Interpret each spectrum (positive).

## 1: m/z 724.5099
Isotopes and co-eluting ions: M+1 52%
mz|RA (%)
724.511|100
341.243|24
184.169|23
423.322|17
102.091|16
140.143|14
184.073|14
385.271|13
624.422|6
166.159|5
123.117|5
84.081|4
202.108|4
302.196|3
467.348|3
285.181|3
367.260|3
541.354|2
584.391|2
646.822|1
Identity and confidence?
Small ions: 166.159 C11H20N+, 140.143 C9H18N+, 123.117 C9H15+, 102.091 C5H12NO+, 84.081 C5H10N+. Commonly read as 84.081 (lysine or pipecolate immonium), though other structures fit. Eluted at 0.8 min. Collision energy 30.

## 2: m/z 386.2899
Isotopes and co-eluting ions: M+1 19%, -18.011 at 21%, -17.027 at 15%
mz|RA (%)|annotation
386.290|100|C21H40NO5+ precursor
180.102|10|C10H14NO2+
210.222|8|C14H28N+
120.081|6|C8H10N+
88.112|5|C5H14N+
220.117|4|C9H18NO5+
216.122|4|C10H18NO4+
217.127|4|
110.894|2|
331.129|2|
105.070|2|C8H9+
75.908|2|
105.972|2|
What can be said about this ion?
Best ion formula, uncertain: C21H40NO5+. Estimated probability 0.54. Eluted at 0.8 min. Collision energy 30.

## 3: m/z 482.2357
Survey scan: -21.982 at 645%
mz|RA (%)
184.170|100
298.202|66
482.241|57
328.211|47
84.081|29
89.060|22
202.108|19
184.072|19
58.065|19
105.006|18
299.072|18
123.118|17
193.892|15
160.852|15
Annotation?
Small ions: 89.060 C4H9O2+, 84.081 C5H10N+, 58.065 C3H8N+. Commonly read as 89.060 (polyethylene glycol unit), 84.081 (lysine or pipecolate immonium), though other structures fit. Eluted at 0.8 min. Collision energy 30.

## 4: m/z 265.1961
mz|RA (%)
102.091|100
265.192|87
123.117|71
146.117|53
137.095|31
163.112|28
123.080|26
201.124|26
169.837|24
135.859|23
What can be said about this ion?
Small ions: 102.091 C5H12NO+. The spectrum may be mixed. Eluted at 0.8 min. Collision energy 30.

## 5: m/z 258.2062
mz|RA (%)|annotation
258.207|100|C14H28NO3+ precursor
198.124|98|
102.091|59|C5H12NO+
157.133|52|
123.116|32|C9H15+
240.195|31|C14H26NO2+ loss of H2O
182.154|25|C11H20NO+ loss of C3H8O2
112.076|18|C6H10NO+
114.091|14|C6H12NO+
86.096|13|C5H12N+
222.187|12|
116.071|12|C5H10NO2+
163.149|11|C12H19+ loss of C2H9NO3
155.118|10|
152.143|9|C10H18N+
60.081|9|C3H10N+
126.091|8|C7H12NO+
70.065|8|C4H8N+
146.118|8|C7H16NO2+
118.123|7|C6H16NO+
158.117|7|C8H16NO2+
199.127|7|
Annotation?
Ion formula C14H28NO3+; adduct and structure open. Estimated probability 0.91. The spectrum may be mixed. Eluted at 0.8 min. Collision energy 30.

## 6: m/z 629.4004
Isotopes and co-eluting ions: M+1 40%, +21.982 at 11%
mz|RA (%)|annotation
629.402|100|C32H57N2O10+ precursor
102.091|54|C5H12NO+
246.133|36|C11H20NO5+
184.169|20|C11H22NO+
328.211|20|C17H30NO5+
385.269|17|C20H37N2O5+
123.117|11|C9H15+
302.196|7|C15H28NO5+
446.238|6|C21H36NO9+
202.107|5|C9H16NO4+
69.934|5|
84.081|5|C5H10N+
166.159|5|C11H20N+
529.314|4|C31H45O7+
128.106|3|C7H14NO+
184.074|3|
145.049|2|C6H9O4+
285.180|2|
467.345|2|
324.216|2|
245.146|2|
146.117|1|
What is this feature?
Best ion formula, uncertain: C32H57N2O10+. Estimated probability 0.60. Eluted at 0.8 min. Collision energy 30.
Candidates for C32H56N2O10 [M+H]+, with the chance of each: CC1(C)CC(OC(=O)CCC(=O)OCCOC(=O)CCC(=O)OC2CC(C)(C)N(CCO)C(C)(C)C2)CC(C)(C)N1CCO (in silico): 14%; none of these: 86%

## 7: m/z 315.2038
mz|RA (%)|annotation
102.091|100|C5H12NO+
216.123|93|C10H18NO4+ loss of C4H9N3
123.117|30|C9H15+
176.092|26|C7H14NO4+
159.065|9|C7H11O4+
62.060|6|C2H8NO+
184.169|5|C11H22NO+
128.107|5|C7H14NO+
115.039|5|C5H7O3+
260.149|3|
85.065|2|
81.070|2|
Which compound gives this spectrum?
Best ion formula, uncertain: C14H27N4O4+. This ion alone may not settle the call. Estimated probability 0.62. Eluted at 0.8 min. Collision energy 30.

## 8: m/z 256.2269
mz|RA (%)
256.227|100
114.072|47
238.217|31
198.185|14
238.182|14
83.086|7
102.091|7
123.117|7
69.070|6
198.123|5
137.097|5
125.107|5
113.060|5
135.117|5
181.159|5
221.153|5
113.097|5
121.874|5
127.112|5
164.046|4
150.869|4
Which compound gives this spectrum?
Ion formula C15H30NO2+; adduct and structure open. The spectrum may be mixed. Eluted at 0.8 min. Collision energy 30.

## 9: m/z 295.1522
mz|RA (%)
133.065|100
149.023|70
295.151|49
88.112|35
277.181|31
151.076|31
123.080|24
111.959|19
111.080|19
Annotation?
Small ions: 123.080 C8H11O+, 111.080 C7H11O+, 88.112 C5H14N+. The spectrum may be mixed. Eluted at 0.8 min. Collision energy 30.

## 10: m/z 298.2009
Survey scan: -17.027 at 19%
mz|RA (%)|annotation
242.139|100|C12H20NO4+ loss of C4H8
167.143|70|C11H19O+
159.065|40|C7H11O4+
136.061|40|
109.101|29|C8H13+
123.117|28|C9H15+
298.203|21|C16H28NO4+ precursor
216.123|14|C10H18NO4+ loss of C6H10
115.039|12|C5H7O3+
57.070|12|C4H9+
What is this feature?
Best ion formula, uncertain: C16H28NO4+. This scan alone may not settle the call. Estimated probability 0.88. Eluted at 0.8 min. Collision energy 30.

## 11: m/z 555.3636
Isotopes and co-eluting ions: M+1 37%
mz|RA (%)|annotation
555.363|100|C29H51N2O8+ precursor
298.201|69|C16H28NO4+
423.322|40|C24H43N2O4+
216.123|29|C10H18NO4+
140.143|27|C9H18N+
166.159|25|C11H20N+
84.081|20|C5H10N+
341.243|17|C18H33N2O4+
123.117|16|C9H15+
416.227|6|C20H34NO8+
202.107|4|C9H16NO4+
299.205|3|
424.325|3|
225.112|3|C12H17O4+
242.139|3|C12H20NO4+
258.170|3|
159.065|2|
110.096|2|
141.102|2|
119.086|1|
What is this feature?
Likely formula C29H50N2O8 ([M+H]+, ion C29H51N2O8+). This scan alone may not settle the call. Estimated probability 0.83. Eluted at 0.8 min. Collision energy 30.

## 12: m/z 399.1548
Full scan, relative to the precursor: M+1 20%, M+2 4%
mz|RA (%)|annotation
120.044|100|C7H6NO+
226.086|14|C14H12NO2+
118.065|13|C8H8N+
138.055|9|C7H8NO2+
160.075|7|C10H10NO+
198.091|5|C13H12NO+
184.076|2|
244.097|2|
282.098|2|
130.065|2|
What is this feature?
Tentatively Nc1ccccc1C(=O)OCC1OC(n2ccc3ccccc32)C(O)C(O)C1O (C21H22N2O6, [M+H]+). Estimated probability 0.66. Eluted at 0.8 min. Collision energy 30.
Candidates for C21H22N2O6 [M+H]+, with the chance of each: Nc1ccccc1C(=O)OCC1OC(n2ccc3ccccc32)C(O)C(O)C1O: 66%; none of these: 34%

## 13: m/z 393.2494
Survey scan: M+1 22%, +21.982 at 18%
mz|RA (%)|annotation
236.103|100|C11H14N3O3+
293.161|74|C14H21N4O3+
393.250|68|C20H33N4O4+ precursor
376.259|50|
253.129|27|C11H17N4O3+
184.170|8|C11H22NO+
85.064|5|C5H9O+
294.163|4|
156.041|4|
237.105|3|
293.119|3|
123.117|3|
377.262|2|
Identity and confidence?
Likely formula C20H32N4O4 ([M+H]+, ion C20H33N4O4+). Estimated probability 0.88. Eluted at 0.8 min. Collision energy 30.

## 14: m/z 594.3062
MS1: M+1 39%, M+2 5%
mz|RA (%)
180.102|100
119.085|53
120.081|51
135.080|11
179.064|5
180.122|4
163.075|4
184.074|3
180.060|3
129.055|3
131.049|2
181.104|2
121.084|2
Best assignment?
Small ions: 135.080 C9H11O+, 120.081 C8H10N+, 119.085 C9H11+. Commonly read as 120.081 (phenylalanine immonium), though other structures fit. Eluted at 0.8 min. Collision energy 30.

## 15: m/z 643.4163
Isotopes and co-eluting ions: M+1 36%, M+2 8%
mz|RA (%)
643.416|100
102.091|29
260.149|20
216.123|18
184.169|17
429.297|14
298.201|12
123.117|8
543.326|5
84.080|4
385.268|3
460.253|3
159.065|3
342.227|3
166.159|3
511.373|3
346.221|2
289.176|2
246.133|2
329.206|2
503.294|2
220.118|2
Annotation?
Candidate ion formulas, none certain: C33H59N2O10+, score 0.71. If C33H59N2O10+: fragments: 543.326 C27H47N2O9+, 511.373 C28H51N2O6+, 503.294 C24H43N2O9+, 460.253 C22H38NO9+, 385.268 C20H37N2O5+, 346.221 C17H32NO6+, 342.227 C18H32NO5+, 329.206 C16H29N2O5+, 298.201 C16H28NO4+, 289.176 C13H25N2O5+, 260.149 C12H22NO5+, 246.133 C11H20NO5+, 220.118 C9H18NO5+, 216.123 C10H18NO4+, 184.169 C11H22NO+, 166.159 C11H20N+, 159.065 C7H11O4+, 123.117 C9H15+, 102.091 C5H12NO+, 84.080 C5H10N+. Eluted at 0.8 min. Collision energy 30.

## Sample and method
Organism or sample type: Caenorhabditis elegans
MS platform: Thermo Orbitrap ID-X Tribrid
Medium: NGM plates with OP50, 51 mM NaCl
Material: whole worms (day 1 adults)
Time: day 1 adult
Genotype: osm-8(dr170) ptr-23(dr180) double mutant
Method: positive mode lipidomics, C18
Sample: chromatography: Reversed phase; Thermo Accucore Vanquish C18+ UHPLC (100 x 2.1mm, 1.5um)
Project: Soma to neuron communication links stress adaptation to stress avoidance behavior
